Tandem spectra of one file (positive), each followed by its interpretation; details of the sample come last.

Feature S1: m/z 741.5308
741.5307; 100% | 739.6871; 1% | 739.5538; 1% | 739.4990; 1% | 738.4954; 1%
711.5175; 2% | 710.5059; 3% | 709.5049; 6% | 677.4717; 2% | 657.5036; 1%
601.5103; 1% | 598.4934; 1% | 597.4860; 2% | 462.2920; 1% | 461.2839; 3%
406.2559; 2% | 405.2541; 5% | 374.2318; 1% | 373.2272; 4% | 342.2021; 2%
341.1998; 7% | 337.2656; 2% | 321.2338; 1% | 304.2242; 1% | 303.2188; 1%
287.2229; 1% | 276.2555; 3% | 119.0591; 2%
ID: Losses from the precursor: CH2O to 711.5175, CH4O to 709.5049. It comes off at 7.6 min.

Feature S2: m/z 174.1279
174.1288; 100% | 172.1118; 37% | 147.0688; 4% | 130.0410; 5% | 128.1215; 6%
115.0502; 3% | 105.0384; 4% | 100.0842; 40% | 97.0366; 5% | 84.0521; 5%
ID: The ion is C12H16N+. It comes off at 7.7 min.

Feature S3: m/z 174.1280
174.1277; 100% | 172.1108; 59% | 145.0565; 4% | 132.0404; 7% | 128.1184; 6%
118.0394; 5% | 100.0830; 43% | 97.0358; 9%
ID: Tentative composition C12H16N+. This spectrum alone may not be enough to confirm it. It comes off at 7.7 min.

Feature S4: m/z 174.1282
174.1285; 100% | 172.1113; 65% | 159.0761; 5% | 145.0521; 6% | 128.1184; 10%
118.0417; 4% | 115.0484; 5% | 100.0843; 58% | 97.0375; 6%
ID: The ion is C12H16N+. It comes off at 7.7 min.

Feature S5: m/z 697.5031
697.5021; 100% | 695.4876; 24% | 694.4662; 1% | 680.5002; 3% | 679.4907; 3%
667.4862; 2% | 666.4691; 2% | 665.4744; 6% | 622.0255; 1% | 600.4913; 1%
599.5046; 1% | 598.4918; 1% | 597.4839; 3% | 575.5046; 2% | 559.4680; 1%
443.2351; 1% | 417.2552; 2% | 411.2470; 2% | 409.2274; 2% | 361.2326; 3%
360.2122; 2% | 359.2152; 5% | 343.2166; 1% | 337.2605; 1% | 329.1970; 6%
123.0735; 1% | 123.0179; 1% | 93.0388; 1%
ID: Losses from the precursor: H2O to 679.4907, CH4O to 665.4744. It comes off at 7.7 min.

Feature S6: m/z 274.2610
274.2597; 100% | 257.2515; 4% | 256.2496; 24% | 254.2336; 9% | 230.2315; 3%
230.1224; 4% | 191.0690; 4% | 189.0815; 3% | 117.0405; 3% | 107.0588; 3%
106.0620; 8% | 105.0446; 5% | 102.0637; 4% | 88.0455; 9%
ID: Losses from the precursor: H2O to 256.2496. It comes off at 7.7 min.

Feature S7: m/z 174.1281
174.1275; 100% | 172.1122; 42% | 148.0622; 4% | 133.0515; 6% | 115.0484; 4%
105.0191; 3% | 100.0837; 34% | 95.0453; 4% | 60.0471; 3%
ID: The ion is C12H16N+. It comes off at 7.7 min.

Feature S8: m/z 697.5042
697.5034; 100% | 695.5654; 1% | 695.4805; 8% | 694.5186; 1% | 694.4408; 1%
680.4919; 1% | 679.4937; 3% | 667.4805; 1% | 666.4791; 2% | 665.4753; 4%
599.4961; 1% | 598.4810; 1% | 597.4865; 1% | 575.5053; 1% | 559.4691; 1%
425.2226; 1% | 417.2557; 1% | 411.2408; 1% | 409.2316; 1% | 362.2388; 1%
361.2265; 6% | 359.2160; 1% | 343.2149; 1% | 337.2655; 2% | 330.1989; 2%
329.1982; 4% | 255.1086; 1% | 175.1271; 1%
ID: Losses from the precursor: H2O to 679.4937, CH4O to 665.4753. Candidate ion formulas, none certain: C38H69N2O9+, score 0.28. It comes off at 7.7 min.

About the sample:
Sample origin: Collybia cookei
Mass spectrometer: impact HD
Extract: methanol
Setting: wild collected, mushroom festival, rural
Material: mushroom fruiting body tissue
Data set: Mount Pisgah Mushrooms 2019 Samples
